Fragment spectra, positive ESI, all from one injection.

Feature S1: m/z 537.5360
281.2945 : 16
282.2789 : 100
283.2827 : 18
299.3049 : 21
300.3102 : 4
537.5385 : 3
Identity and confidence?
[M+H]+ of C34H68N2O2; a weak lead is N-[2-(hexadecanoylamino)ethyl]hexadecanamide, CCCCCCCCCCCCCCCC(=O)NCCNC(=O)CCCCCCCCCCCCCCC or something close to it. Class: Fatty Acyls. RT = 12.0 min.
Annotated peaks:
281.2945 C18H37N2+
282.2789 C18H36NO+
299.3049 C18H39N2O+
537.5385 C34H69N2O2+ precursor
Possible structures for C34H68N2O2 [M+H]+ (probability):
N-[2-(hexadecanoylamino)ethyl]hexadecanamide, CCCCCCCCCCCCCCCC(=O)NCCNC(=O)CCCCCCCCCCCCCCC, p=68%
none of these, p=32%

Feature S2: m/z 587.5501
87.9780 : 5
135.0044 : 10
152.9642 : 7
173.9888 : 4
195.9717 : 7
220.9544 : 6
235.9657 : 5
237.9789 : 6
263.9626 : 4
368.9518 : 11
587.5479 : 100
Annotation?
Ion formula C36H72N2NaO2+; adduct and structure open. Another ion of the same compound would help confirm this. RT = 13.0 min

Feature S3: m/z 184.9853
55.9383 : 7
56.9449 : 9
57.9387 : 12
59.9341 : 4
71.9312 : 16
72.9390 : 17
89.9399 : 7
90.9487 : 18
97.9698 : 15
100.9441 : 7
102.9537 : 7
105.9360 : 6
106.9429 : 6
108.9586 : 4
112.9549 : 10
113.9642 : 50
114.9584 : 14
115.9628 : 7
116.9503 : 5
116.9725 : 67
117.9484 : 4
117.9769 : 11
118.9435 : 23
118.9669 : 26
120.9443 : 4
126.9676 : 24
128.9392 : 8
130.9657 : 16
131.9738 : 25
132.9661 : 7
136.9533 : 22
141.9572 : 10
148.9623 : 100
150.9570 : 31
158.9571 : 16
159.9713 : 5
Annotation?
Likely inorganic or metal-containing ion. RT = 13.3 min

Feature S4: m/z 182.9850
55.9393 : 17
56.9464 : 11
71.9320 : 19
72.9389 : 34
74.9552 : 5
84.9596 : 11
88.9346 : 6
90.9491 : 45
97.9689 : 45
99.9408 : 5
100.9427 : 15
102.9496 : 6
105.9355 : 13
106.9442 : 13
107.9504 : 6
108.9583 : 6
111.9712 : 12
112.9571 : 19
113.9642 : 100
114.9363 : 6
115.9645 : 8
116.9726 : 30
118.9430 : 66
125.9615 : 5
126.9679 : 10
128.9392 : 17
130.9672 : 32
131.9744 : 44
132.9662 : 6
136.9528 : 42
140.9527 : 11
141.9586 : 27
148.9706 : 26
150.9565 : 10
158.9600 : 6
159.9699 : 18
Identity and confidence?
Likely inorganic or metal-containing ion. RT = 13.3 min

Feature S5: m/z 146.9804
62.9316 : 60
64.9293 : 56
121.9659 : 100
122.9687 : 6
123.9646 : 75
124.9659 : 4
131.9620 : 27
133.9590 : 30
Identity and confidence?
Likely inorganic or metal-containing ion. RT = 13.1 min

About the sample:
Instrument: maXis
Method: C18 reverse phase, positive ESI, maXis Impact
Run type: blank
Title: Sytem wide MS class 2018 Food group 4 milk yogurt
Keywords: yogurt, milk, food, GFOP
Repository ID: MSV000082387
